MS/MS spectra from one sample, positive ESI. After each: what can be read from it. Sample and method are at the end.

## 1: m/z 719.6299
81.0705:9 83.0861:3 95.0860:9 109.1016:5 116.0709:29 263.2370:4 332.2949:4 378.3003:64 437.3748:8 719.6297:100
Ion formula probably C44H83N2O5+. Estimated probability 0.52. Retention 7.2 min.

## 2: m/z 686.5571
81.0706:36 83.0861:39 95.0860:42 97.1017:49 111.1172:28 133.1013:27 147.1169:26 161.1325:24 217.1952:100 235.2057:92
Small ions: 111.1172 C8H15+, 97.1017 C7H13+, 95.0860 C7H11+, 83.0861 C6H11+, 81.0706 C6H9+. Formula candidates: C39H76NO8+ (100% of fragment height). If right, neutral C39H75NO8, [M+H]+. Retention 7.3 min.

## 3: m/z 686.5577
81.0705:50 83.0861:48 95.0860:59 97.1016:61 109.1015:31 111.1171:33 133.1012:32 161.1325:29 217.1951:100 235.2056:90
Small ions: 111.1171 C8H15+, 97.1016 C7H13+, 95.0860 C7H11+, 83.0861 C6H11+, 81.0705 C6H9+. Formula candidates: C39H76NO8+ (100% of fragment height). If right, neutral C39H75NO8, [M+H]+. Retention 7.2 min.

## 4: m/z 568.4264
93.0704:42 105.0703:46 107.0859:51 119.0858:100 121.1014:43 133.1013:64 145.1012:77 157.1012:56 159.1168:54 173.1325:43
Small ions: 159.1168 C12H15+, 157.1012 C12H13+, 145.1012 C11H13+, 133.1013 C10H13+, 119.0858 C9H11+. Formula candidates: C38H54N3O+ (100% of fragment height). Retention 7.1 min.

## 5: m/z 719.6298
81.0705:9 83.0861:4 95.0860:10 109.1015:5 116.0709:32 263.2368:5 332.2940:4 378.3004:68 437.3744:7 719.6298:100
Ion formula probably C44H83N2O5+. Estimated probability 0.52. Retention 7.1 min.

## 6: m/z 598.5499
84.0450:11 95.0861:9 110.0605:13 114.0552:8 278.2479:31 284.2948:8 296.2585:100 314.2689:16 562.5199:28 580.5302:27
Small ions: 114.0552 C5H8NO2+, 110.0605 C6H8NO+, 95.0861 C7H11+, 84.0450 C4H6NO+. Retention 7.0 min.

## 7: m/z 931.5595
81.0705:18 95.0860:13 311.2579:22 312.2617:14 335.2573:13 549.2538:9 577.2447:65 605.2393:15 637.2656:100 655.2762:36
Small ions: 95.0860 C7H11+, 81.0705 C6H9+. Retention 7.2 min.

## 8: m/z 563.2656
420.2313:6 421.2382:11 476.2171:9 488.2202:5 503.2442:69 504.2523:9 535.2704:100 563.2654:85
Precursor loses CO to 535.2704, C2H4O2 to 503.2442. Ion formula probably C34H35N4O4+. Likely class: Tetrapyrroles and derivatives. Estimated probability 0.82. Retention 7.2 min.
Structure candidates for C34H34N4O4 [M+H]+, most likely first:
- C=CC1=C(C)c2cc3[nH]c(cc4nc(cc5[nH]c(cc1n2)c(C)c5CCC(=O)O)C(CCOC=O)=C4C)c(C)c3C=C (20%)
- other (80%)

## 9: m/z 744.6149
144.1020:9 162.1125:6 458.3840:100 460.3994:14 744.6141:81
Small ions: 144.1020 C7H14NO2+. Formula candidates: C46H82NO6+ (100% of fragment height). Retention 7.1 min.

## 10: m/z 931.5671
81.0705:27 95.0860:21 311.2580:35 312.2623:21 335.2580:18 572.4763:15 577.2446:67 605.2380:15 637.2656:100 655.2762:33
Small ions: 95.0860 C7H11+, 81.0705 C6H9+. Retention 7.3 min.

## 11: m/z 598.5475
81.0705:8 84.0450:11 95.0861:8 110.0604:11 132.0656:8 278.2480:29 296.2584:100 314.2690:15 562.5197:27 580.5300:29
Small ions: 132.0656 C5H10NO3+, 110.0604 C6H8NO+, 95.0861 C7H11+, 84.0450 C4H6NO+, 81.0705 C6H9+. Retention 7.1 min.

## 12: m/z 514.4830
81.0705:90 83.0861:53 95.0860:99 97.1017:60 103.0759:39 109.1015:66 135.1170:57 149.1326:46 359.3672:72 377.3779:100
Ion formula probably C31H64NO4+. Estimated probability 0.81. Retention 7.3 min.

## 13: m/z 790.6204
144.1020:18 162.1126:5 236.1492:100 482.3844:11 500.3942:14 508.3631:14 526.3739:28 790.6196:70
Small ions: 162.1126 C7H16NO3+, 144.1020 C7H14NO2+. Retention 7.3 min.

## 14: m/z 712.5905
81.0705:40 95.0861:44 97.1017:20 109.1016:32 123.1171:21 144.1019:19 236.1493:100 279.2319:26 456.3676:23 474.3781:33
Small ions: 123.1171 C9H15+, 109.1016 C8H13+, 97.1017 C7H13+, 95.0861 C7H11+, 81.0705 C6H9+. Formula candidates: C45H78NO5+ (94% of fragment height). Retention 7.3 min.

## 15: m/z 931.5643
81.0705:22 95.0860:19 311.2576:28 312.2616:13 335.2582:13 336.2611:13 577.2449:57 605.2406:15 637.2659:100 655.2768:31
Small ions: 95.0860 C7H11+, 81.0705 C6H9+. Retention 7.3 min.

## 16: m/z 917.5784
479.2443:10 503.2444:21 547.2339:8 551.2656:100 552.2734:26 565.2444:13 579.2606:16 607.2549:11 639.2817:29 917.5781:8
Ion formula probably C56H77N4O7+. Estimated probability 0.54. Retention 7.1 min.
Structure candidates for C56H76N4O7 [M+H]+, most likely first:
- C=Cc1c(C)c2cc3nc(c4c5nc(cc6[nH]c(cc1[nH]2)c(C)c6CC)C(C)=C5C(=O)OC4(OC)C(=O)OC)C(CCC(=O)OCC=C(C)CCCC(C)CCCC(C)CCCC(C)C)C3C (27%)
- C=Cc1c2[nH]c(c1C)C=C1N=C(C(=C(O)C(=O)OC)C3=NC(=CC4=NC(=C2)C(C)=C4CC)C(C)=C3C(=O)OC)C(CCC(=O)OCC=C(C)CCCC(C)CCCC(C)CCCC(C)C)C1C (4%)
- other (69%)

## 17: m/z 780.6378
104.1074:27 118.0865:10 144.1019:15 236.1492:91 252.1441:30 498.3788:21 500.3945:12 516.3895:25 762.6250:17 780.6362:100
Small ions: 118.0865 C5H12NO2+, 104.1074 C5H14NO+. Often a marker: 104.1074 (choline); isomers are possible. Retention 7.2 min.

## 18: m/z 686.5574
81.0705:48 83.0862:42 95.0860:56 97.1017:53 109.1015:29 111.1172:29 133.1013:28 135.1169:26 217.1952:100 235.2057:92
Small ions: 109.1015 C8H13+, 97.1017 C7H13+, 95.0860 C7H11+, 83.0862 C6H11+, 81.0705 C6H9+. Formula candidates: C39H76NO8+ (100% of fragment height). If right, neutral C39H75NO8, [M+H]+. Retention 7.1 min.

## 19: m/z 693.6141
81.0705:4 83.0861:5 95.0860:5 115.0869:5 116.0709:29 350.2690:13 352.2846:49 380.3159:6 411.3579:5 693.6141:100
Ion formula probably C42H81N2O5+. This spectrum alone may not be enough to confirm it. Estimated probability 0.61. Retention 7.0 min.

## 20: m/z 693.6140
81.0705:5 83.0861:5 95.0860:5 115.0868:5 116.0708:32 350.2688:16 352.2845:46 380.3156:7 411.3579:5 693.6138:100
Ion formula probably C42H81N2O5+. This spectrum alone may not be enough to confirm it. Estimated probability 0.66. Retention 7.2 min.
Structure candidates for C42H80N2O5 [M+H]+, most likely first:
- CCCCCCCCC=CCCCCCCCC(=O)OC(CCCCCCCCCC)CCCCCCCC(=O)NC(CCCN)C(=O)O (4%)
- CCCCCCCCCCCCCCCC(CC(=O)NC(CCCN)C(=O)O)OC(=O)CCCCCCCCCC1CC1CCCCCC (4%)
- CCCCCCCCCC=CCCCCCCCC(=O)OC(CCCCCCCCC)CCCCCCCC(=O)NC(CCCN)C(=O)O (3%)
- other (89%)

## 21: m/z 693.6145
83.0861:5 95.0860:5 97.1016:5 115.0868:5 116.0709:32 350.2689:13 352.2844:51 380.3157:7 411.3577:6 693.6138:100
Ion formula probably C42H81N2O5+. This spectrum alone may not be enough to confirm it. Estimated probability 0.62. Retention 7.1 min.

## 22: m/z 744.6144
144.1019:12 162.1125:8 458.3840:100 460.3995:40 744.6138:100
Formula candidates: C46H82NO6+ (98% of fragment height). Retention 7.2 min.

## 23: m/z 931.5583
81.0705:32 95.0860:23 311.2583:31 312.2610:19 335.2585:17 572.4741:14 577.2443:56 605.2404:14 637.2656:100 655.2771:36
Small ions: 95.0860 C7H11+, 81.0705 C6H9+. Retention 7.3 min.

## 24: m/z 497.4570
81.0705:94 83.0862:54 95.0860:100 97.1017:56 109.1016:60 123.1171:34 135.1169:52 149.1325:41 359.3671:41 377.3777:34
Ion formula probably C31H61O4+. Estimated probability 0.67. Retention 7.3 min.

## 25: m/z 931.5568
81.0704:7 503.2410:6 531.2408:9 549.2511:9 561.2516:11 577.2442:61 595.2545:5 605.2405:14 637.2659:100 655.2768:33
Small ions: 81.0704 C6H9+. Retention 7.1 min.

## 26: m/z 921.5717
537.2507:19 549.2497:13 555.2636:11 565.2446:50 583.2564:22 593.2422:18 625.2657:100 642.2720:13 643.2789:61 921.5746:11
Ion formula probably C55H77N4O8+. Estimated probability 0.57. Retention 7.1 min.

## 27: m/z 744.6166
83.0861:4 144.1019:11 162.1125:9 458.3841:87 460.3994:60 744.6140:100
Formula candidates: C46H82NO6+ (100% of fragment height). Retention 7.3 min.

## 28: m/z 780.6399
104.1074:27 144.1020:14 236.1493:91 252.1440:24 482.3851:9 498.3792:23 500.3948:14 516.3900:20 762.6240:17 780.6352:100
Small ions: 104.1074 C5H14NO+. Often a marker: 104.1074 (choline); isomers are possible. Retention 7.1 min.

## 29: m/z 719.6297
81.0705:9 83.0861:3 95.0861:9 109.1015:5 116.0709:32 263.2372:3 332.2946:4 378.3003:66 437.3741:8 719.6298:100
Ion formula probably C44H83N2O5+. Estimated probability 0.52. Retention 7.3 min.

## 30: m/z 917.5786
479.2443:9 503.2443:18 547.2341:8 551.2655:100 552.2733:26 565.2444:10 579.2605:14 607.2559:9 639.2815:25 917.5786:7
Ion formula probably C56H77N4O7+. Estimated probability 0.54. Retention 7.3 min.
Structure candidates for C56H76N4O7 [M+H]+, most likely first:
- C=Cc1c(C)c2cc3nc(c4c5nc(cc6[nH]c(cc1[nH]2)c(C)c6CC)C(C)=C5C(=O)OC4(OC)C(=O)OC)C(CCC(=O)OCC=C(C)CCCC(C)CCCC(C)CCCC(C)C)C3C (27%)
- C=Cc1c2[nH]c(c1C)C=C1N=C(C(=C(O)C(=O)OC)C3=NC(=CC4=NC(=C2)C(C)=C4CC)C(C)=C3C(=O)OC)C(CCC(=O)OCC=C(C)CCCC(C)CCCC(C)CCCC(C)C)C1C (4%)
- other (69%)

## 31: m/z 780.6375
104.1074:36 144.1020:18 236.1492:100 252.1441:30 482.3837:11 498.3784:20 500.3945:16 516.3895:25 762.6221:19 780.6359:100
Small ions: 144.1020 C7H14NO2+, 104.1074 C5H14NO+. Often a marker: 104.1074 (choline); isomers are possible. Retention 7.1 min.

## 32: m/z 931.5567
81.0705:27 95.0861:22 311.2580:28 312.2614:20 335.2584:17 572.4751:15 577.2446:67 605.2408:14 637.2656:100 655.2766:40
Small ions: 95.0861 C7H11+, 81.0705 C6H9+. Retention 7.3 min.

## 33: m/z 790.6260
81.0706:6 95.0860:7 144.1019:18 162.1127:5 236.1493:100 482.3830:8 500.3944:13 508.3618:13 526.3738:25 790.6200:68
Small ions: 95.0860 C7H11+, 81.0706 C6H9+. Retention 7.2 min.

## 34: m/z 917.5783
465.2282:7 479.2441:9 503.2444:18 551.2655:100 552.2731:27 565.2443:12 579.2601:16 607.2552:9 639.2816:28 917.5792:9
Ion formula probably C56H77N4O7+. Estimated probability 0.54. Retention 7.2 min.
Structure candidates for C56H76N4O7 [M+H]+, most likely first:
- C=Cc1c(C)c2cc3nc(c4c5nc(cc6[nH]c(cc1[nH]2)c(C)c6CC)C(C)=C5C(=O)OC4(OC)C(=O)OC)C(CCC(=O)OCC=C(C)CCCC(C)CCCC(C)CCCC(C)C)C3C (27%)
- C=Cc1c2[nH]c(c1C)C=C1N=C(C(=C(O)C(=O)OC)C3=NC(=CC4=NC(=C2)C(C)=C4CC)C(C)=C3C(=O)OC)C(CCC(=O)OCC=C(C)CCCC(C)CCCC(C)CCCC(C)C)C1C (4%)
- other (69%)

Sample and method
MS platform: Q Exactive
Preparation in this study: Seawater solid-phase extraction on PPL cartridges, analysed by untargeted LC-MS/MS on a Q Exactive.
Run type: pooled QC
Study: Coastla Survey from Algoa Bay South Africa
